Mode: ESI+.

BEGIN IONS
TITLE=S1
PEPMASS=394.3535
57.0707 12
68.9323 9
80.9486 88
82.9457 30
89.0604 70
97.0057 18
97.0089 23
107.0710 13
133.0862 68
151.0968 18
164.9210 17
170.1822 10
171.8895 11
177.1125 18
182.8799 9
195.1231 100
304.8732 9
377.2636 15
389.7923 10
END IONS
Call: Likely formula C21H44O5 ([M+NH4]+, ion C21H48NO5+). Class: Organooxygen compounds. Retention time: 1.4 min. Collision energy 27.5.
Peak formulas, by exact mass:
m/z 195.1231 C8H19O5+ (loss of C13H29N)
m/z 151.0968 C6H15O4+
m/z 107.0710 C4H11O3+
m/z 57.0707 C4H9+
Structure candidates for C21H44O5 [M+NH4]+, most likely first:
2-[2-[2-(2-tridecoxyethoxy)ethoxy]ethoxy]ethanol, CCCCCCCCCCCCCOCCOCCOCCOCCO 23%
CCCCCCCCCCCC(C)OCCOCCOCCOCCO (in silico) 4%
other 73%

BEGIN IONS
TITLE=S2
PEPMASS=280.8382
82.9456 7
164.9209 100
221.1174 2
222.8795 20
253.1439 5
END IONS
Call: Reads as inorganic or metal-containing ion. Retention time: 1.4 min. Collision energy 27.5.

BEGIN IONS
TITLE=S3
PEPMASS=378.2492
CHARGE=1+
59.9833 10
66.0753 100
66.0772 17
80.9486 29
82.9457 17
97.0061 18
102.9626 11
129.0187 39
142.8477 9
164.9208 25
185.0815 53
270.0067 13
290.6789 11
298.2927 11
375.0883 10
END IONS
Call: Best ion formula, uncertain: C18H36NO7+. Much of the strong signal is not assigned to this ion. Retention time: 1.4 min. Collision energy 27.5.

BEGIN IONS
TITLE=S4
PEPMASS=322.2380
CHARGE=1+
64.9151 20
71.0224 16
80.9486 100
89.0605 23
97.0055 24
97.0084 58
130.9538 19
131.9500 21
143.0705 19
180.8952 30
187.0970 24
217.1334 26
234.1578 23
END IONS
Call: Best ion formula, uncertain: C19H32NO3+. A better scan would help confirm this. Much of the strong signal is not assigned to this ion. Retention time: 1.5 min. Collision energy 27.5.

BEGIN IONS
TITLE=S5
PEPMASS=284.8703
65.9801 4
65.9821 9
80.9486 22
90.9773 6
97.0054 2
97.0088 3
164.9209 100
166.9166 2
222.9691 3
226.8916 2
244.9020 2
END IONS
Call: Reads as inorganic or metal-containing ion. The spectrum may be mixed. Retention time: 1.5 min. Collision energy 27.5.

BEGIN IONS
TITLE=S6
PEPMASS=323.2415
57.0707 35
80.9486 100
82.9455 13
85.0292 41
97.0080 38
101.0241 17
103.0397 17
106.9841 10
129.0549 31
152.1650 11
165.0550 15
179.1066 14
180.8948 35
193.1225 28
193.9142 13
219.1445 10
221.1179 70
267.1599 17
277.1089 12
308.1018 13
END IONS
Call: Best ion formula, uncertain: C19H32NO3+. What was isolated is the M+1 isotope of that ion. Retention time: 1.5 min. Collision energy 27.5.

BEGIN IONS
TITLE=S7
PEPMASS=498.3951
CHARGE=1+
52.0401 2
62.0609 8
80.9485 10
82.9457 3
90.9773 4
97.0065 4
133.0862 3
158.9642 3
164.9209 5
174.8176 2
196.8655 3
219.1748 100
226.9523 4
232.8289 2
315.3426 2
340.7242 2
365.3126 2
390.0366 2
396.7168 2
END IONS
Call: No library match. Tentative formulas, best first: C32H52NO3+ 0.39. Retention time: 1.5 min. Collision energy 27.5.

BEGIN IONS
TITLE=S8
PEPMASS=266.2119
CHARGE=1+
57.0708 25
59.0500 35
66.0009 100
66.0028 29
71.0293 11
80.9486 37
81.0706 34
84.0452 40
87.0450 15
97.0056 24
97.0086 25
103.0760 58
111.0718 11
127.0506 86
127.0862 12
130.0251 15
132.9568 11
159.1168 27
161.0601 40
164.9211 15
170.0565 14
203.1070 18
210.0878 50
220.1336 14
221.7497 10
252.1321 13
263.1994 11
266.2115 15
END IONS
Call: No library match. No confident formula. By mass alone: 103.0760 C5H11O2+. Retention time: 1.5 min. Collision energy 27.5.

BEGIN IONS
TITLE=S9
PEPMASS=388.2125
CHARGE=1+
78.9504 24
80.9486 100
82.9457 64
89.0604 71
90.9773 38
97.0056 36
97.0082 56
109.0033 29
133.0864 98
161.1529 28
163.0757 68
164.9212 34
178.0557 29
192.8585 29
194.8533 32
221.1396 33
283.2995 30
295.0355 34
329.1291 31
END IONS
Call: Best ion formula, uncertain: C22H30NO5+. This spectrum alone may not be enough to confirm it. Much of the strong signal is not assigned to this ion. Retention time: 1.5 min. Collision energy 27.5.

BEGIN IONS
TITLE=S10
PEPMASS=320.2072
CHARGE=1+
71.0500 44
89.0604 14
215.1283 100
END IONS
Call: Likely Tributyrin (C4:0), CCCC(=O)OCC(COC(=O)CCC)OC(=O)CCC (C15H26O6, [M+NH4]+). Retention time: 1.4 min. Collision energy 27.5.
Peak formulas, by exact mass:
m/z 215.1283 C11H19O4+ (loss of C4H11NO2)
m/z 89.0604 C4H9O2+
m/z 71.0500 C4H7O+
Structure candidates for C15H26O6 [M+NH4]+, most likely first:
Tributyrin (C4:0), CCCC(=O)OCC(COC(=O)CCC)OC(=O)CCC 80%
2,3-bis(2-methylpropanoyloxy)propyl 2-methylpropanoate, CC(C)C(=O)OCC(COC(=O)C(C)C)OC(=O)C(C)C 4%
other 16%

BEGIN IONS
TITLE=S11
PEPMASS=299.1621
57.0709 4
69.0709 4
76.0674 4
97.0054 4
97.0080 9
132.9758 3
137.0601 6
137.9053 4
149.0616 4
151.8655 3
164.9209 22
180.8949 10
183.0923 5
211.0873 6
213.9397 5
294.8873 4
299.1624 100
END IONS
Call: Best ion formula, uncertain: C17H24NaO3+. This ion alone may not settle the call. Retention time: 1.5 min. Collision energy 27.5.

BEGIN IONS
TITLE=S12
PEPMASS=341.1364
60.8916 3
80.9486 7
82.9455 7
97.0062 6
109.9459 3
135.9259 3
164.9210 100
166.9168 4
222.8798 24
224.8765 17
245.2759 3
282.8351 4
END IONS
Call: The ion is C15H26KO6+. This ion alone may not settle the call. Much of the strong signal is not assigned to this ion. The spectrum may be mixed. Retention time: 1.5 min. Collision energy 27.5.

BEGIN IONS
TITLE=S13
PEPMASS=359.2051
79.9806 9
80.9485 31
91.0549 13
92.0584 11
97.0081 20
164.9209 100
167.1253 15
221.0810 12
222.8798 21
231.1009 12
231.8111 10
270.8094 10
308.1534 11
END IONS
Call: Best ion formula, uncertain: C21H28NO4+. What was isolated is the M+1 isotope of that ion. The spectrum may be mixed. Retention time: 1.4 min. Collision energy 27.5.

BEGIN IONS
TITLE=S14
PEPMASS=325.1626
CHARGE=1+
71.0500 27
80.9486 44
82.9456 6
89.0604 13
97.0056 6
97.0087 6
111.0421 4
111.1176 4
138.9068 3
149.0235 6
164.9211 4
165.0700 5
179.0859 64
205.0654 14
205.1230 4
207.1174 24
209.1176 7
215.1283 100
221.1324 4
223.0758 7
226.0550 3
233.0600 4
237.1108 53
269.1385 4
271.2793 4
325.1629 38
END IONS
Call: Likely Tributyrin (C4:0), CCCC(=O)OCC(COC(=O)CCC)OC(=O)CCC (C15H26O6, [M+Na]+). Retention time: 1.4 min. Collision energy 27.5.
Peak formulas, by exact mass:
m/z 325.1629 C15H26NaO6+ (precursor)
m/z 237.1108 C11H18NaO4+ (loss of C4H8O2)
m/z 215.1283 C11H19O4+ (loss of C4H7NaO2)
m/z 209.1176 C12H17O3+ (loss of C3H9NaO3)
m/z 165.0700 C13H9+ (loss of C2H17NaO6)
m/z 149.0235 C8H5O3+ (loss of C7H21NaO3)
m/z 111.0421 C4H8NaO2+
m/z 89.0604 C4H9O2+
m/z 71.0500 C4H7O+
Structure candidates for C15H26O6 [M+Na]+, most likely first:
Tributyrin (C4:0), CCCC(=O)OCC(COC(=O)CCC)OC(=O)CCC 83%
1,1-di(butanoyloxy)propyl butanoate, CCCC(=O)OC(CC)(OC(=O)CCC)OC(=O)CCC 4%
2,3-bis(2-methylpropanoyloxy)propyl 2-methylpropanoate, CC(C)C(=O)OCC(COC(=O)C(C)C)OC(=O)C(C)C 3%
other 10%

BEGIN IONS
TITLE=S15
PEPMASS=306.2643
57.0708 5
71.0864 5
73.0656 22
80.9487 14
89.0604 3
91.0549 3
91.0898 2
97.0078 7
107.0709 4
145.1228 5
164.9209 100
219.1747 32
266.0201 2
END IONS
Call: Best ion formula, uncertain: C16H36NO4+. This ion alone may not settle the call. Much of the strong signal is not assigned to this ion. The spectrum may be mixed. Retention time: 1.4 min. Collision energy 27.5.

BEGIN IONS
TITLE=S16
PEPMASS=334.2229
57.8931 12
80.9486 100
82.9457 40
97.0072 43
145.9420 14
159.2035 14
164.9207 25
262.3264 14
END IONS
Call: Best ion formula, uncertain: C16H32NO6+. This ion alone may not settle the call. Much of the strong signal is not assigned to this ion. The spectrum may be mixed. Retention time: 1.4 min. Collision energy 27.5.

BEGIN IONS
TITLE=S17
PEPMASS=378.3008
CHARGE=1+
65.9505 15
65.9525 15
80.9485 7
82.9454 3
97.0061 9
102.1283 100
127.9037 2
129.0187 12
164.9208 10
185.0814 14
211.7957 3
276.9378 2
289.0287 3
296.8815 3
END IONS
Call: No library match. Tentative formulas, best first: C23H40NO3+ 0.18. By mass alone: 129.0187 C5H5O4+, 102.1283 C6H16N+. Retention time: 1.5 min. Collision energy 27.5.

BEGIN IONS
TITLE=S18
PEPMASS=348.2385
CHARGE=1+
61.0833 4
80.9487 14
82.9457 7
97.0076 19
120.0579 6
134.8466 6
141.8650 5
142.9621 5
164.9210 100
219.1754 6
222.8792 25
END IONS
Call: Best ion formula, uncertain: C17H34NO6+. This spectrum alone may not be enough to confirm it. Much of the strong signal is not assigned to this ion. Retention time: 1.4 min. Collision energy 27.5.

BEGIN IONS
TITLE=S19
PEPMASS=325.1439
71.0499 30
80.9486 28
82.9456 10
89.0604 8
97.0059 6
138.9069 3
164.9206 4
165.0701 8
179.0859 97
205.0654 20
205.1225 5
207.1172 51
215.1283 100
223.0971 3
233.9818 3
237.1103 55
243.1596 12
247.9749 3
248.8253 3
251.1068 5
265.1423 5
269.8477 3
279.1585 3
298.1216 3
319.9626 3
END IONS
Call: Likely formula C20H20O4 ([M+H]+, ion C20H21O4+). The spectrum may be mixed. Retention time: 1.5 min. Collision energy 27.5.
Peak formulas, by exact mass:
m/z 251.1068 C17H15O2+ (loss of C3H6O2)
m/z 207.1172 C16H15+ (loss of C4H6O4)
m/z 205.1225 C13H17O2+ (loss of C7H4O2)
m/z 205.0654 C15H9O+ (loss of C5H12O3)
m/z 179.0859 C14H11+ (loss of C6H10O4)
m/z 165.0701 C13H9+ (loss of C7H12O4)
m/z 71.0499 C4H7O+

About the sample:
Sample origin: Homo sapiens
Mass spectrometer: Thermo Q Exactive Orbitrap
Study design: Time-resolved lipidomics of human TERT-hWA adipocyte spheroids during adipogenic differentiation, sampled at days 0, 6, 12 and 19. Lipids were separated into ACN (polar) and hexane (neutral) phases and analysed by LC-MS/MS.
Treatment: adipogenic differentiation cocktail
Material: Adipocyte spheroids
Method: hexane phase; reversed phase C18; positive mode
Strain: TERT-hWA
Extract: hexane phase
Time: day 0
Title: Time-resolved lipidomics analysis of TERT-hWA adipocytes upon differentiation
